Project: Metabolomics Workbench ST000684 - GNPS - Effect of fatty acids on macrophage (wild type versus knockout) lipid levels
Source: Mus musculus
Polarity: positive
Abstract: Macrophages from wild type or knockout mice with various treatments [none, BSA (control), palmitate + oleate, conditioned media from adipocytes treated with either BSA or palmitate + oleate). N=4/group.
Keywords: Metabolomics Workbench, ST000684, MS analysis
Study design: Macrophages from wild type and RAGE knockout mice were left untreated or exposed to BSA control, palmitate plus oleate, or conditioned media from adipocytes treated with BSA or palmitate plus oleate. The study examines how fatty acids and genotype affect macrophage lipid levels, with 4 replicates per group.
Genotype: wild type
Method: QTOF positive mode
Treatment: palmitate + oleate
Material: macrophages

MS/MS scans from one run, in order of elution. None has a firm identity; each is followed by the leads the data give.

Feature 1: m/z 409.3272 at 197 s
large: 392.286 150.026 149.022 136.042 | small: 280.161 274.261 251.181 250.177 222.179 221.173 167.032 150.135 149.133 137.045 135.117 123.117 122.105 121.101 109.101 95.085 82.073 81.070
Fragments with one fitting formula: 149.133 C11H17+, 135.117 C10H15+, 123.117 C9H15+, 121.101 C9H13+, 109.101 C8H13+, 95.085 C7H11+, 81.070 C6H9+.

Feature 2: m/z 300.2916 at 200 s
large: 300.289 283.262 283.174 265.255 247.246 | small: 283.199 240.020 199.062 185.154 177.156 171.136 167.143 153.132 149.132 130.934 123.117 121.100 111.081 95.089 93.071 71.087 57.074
The ion is C18H38NO2+. A better scan would help confirm this.

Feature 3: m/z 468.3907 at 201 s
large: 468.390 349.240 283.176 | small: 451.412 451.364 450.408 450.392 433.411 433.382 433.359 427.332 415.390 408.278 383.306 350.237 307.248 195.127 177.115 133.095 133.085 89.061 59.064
Likely formula C24H50O7 ([M+NH4]+, ion C24H54NO7+).

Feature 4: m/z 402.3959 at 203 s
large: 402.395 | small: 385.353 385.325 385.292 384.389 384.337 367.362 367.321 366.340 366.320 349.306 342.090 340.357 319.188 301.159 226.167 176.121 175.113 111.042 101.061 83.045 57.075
Tentative composition C24H52NO3+. A better scan would help confirm this.

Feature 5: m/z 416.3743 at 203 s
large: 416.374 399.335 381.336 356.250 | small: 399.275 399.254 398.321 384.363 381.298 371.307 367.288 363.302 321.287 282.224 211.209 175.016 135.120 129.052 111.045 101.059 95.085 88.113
Tentative composition C24H50NO4+.

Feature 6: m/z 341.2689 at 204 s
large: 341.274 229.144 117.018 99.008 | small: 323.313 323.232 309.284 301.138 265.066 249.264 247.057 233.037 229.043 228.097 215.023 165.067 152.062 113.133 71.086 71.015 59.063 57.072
Candidate ion formulas, none certain: C20H37O4+ (50% of fragment height). If right, neutral C20H36O4, [M+H]+. Under C20H37O4+: fragments: 229.144 C12H21O4+, 117.018 C4H5O4+, 99.008 C4H3O3+, 71.086 C5H11+. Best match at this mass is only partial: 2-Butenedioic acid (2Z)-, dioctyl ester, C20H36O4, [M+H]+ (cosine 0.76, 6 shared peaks).

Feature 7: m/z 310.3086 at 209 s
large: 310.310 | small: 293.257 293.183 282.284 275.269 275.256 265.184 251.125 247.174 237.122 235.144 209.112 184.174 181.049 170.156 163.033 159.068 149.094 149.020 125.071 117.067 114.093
Tentative composition C20H40NO+. A better scan would help confirm this.

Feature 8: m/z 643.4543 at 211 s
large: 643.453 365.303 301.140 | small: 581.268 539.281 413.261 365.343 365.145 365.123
Tentative composition C37H64NaO7+. Estimated probability 0.65.
Annotated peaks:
301.140 C16H22NaO4+
643.453 C37H64NaO7+ precursor

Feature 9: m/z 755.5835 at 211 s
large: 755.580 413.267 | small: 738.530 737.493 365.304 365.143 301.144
Candidate ion formulas, none certain: C47H79O7+ (80% of fragment height).

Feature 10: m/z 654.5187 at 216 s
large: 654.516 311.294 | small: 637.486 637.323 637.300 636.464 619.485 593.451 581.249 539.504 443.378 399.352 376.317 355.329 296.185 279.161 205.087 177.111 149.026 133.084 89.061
Tentatively CCCCCCCCCCCCCCCCCC(=O)OCCOCCOCCOCCOCCOCCOCCOCCO or a related isomer (C34H68O10, [M+NH4]+). Class: Fatty Acyls. A better scan would help confirm this. Estimated probability 0.63.
Annotated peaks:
279.161 C16H23O4+
311.294 C20H39O2+
637.486 C34H69O10+
654.516 C34H72NO10+ precursor
Ranked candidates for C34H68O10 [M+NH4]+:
63% CCCCCCCCCCCCCCCCCC(=O)OCCOCCOCCOCCOCCOCCOCCOCCO
4% CC(C)CCCCCCCCCCCCCCC(=O)OCCOCCOCCOCCOCCOCCOCCOCCO
33% something else

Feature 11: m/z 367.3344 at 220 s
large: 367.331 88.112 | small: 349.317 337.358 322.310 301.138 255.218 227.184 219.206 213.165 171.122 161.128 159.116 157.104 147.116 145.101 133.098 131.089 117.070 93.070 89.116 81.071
Fragments with one fitting formula: 159.116 C12H15+, 88.112 C5H14N+. Candidate ion formulas, none certain: C22H43N2O2+ (59% of fragment height).

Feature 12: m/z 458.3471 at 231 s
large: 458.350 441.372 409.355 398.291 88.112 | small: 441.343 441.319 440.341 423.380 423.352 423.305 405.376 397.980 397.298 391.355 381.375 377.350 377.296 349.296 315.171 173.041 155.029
Losses from the precursor: NH3 to 441.319. Fragments with one fitting formula: 88.112 C5H14N+.

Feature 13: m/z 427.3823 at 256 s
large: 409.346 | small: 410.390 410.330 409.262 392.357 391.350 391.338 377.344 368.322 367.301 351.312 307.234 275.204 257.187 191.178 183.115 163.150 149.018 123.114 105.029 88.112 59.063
Fragments with one fitting formula: 88.112 C5H14N+.

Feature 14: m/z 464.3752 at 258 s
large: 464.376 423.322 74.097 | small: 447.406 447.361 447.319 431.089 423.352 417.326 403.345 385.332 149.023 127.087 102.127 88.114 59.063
Tentative composition C28H50NO4+. A better scan would help confirm this.

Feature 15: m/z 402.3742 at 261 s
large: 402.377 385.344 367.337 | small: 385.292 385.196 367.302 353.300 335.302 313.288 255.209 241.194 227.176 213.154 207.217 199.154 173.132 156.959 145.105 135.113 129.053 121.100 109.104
Tentative composition C27H48NO+. This ion alone may not settle the call. Estimated probability 0.87.
Annotated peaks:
313.288 C23H37+
367.337 C27H43+
385.344 C27H45O+
402.377 C27H48NO+ precursor

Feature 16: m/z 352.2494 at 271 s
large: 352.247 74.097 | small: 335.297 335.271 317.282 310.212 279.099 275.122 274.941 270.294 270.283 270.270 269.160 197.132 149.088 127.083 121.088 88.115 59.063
The ion is C20H34NO4+. A better scan would help confirm this. Estimated probability 0.95.
Annotated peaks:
74.097 C4H12N+
352.247 C20H34NO4+ precursor

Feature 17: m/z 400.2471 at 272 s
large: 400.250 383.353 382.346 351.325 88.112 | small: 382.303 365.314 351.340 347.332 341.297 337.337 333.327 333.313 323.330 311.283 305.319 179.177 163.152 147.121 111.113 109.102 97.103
Fragments with one fitting formula: 109.102 C8H13+, 88.112 C5H14N+.

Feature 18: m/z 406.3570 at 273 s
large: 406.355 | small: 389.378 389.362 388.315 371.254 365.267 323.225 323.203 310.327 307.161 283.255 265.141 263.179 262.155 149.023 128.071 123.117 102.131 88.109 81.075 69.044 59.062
Fragments with one fitting formula: 123.117 C9H15+, 69.044 C3H5N2+.

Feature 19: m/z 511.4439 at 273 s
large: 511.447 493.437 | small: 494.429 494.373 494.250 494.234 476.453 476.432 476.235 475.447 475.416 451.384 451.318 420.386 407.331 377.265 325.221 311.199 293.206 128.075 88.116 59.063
Unknown.

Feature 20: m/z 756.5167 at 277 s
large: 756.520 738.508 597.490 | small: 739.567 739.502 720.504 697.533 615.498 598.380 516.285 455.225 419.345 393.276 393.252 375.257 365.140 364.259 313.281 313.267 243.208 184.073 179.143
Tentatively the lipid PE 36:4;O (C41H74NO9P, [M+H]+). Estimated probability 0.60.
Annotated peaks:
184.073 C5H15NO4P+
364.259 C18H39NO4P+
375.257 C26H33NO+•
597.490 C39H65O4+
615.498 C39H67O5+
738.508 C41H73NO8P+
756.520 C41H75NO9P+ precursor

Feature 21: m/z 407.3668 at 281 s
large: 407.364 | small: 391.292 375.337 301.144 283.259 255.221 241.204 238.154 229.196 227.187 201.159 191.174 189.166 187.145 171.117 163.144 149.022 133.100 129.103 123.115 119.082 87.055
Fragments with one fitting formula: 171.117 C13H15+, 87.055 C3H7N2O+.

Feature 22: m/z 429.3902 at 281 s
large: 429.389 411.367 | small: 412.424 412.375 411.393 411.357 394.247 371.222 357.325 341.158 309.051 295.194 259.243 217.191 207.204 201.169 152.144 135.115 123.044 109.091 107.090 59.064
Fragments with one fitting formula: 152.144 C10H18N+.
